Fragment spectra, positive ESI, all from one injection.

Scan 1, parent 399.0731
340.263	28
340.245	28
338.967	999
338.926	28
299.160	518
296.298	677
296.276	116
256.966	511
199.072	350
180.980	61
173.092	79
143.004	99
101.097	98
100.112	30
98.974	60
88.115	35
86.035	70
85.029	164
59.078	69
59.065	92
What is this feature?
By mass alone: 101.097 C6H13O+, 85.029 C4H5O2+. No confident formula. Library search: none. RT 1.6 min.

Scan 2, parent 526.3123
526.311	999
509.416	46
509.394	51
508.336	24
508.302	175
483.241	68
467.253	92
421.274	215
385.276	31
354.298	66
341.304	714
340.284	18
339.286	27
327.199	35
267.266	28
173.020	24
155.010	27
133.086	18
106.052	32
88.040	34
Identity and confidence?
Tentatively the lipid LPS 18:0 (C24H48NO9P, [M+H]+). (p = 0.64). RT 1.6 min.
Peak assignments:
526.311: precursor
508.302: C24H47NO8P+
354.298: C21H40NO3+
341.304: C21H41O3+
88.040: C3H6NO2+

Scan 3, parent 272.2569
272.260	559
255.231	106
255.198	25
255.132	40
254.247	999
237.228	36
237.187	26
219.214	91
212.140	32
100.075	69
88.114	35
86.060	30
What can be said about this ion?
Tentative composition C16H34NO2+. This ion alone may not settle the call. (p = 0.87). RT 1.9 min.
Peak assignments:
272.260: precursor
255.231: C16H31O2+
254.247: C16H32NO+
100.075: C5H10NO+

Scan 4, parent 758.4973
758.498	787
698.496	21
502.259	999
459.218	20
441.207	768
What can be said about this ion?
Tentative formulas, best first: C47H68NO7+, score 0.09. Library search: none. RT 2.3 min.

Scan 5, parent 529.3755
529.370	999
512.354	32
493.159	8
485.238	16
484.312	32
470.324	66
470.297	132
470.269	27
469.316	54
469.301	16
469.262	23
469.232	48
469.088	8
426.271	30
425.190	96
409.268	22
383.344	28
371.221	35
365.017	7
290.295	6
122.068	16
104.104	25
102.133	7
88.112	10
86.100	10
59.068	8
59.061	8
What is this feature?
By mass alone: 88.112 C5H14N+, 59.061 C2H7N2+. No confident formula. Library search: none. RT 2.5 min.

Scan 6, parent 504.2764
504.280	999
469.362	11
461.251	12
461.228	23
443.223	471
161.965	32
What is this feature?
Tentative formulas, best first: C22H43NNaO10+, score 0.18. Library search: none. RT 2.8 min.

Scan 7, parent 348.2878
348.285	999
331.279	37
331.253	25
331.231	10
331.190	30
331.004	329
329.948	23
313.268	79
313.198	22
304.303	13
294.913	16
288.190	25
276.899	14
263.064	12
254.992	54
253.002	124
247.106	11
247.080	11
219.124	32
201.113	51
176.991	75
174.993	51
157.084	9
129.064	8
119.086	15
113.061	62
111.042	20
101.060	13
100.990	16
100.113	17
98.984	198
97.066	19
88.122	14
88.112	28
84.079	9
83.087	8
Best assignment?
By mass alone: 113.061 C6H9O2+, 97.066 C6H9O+, 88.112 C5H14N+. No confident formula. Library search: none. RT 3.0 min.

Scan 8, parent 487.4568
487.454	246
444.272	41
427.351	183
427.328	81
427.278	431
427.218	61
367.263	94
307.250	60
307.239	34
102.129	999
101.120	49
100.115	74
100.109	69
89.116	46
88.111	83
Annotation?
By mass alone: 102.129 C6H16N+, 88.111 C5H14N+. No confident formula. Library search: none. RT 3.3 min.

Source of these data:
Source: Mus musculus
This injection: genotype: db/m; enos background: +/+; health: control; material: sciatic nerve
Project: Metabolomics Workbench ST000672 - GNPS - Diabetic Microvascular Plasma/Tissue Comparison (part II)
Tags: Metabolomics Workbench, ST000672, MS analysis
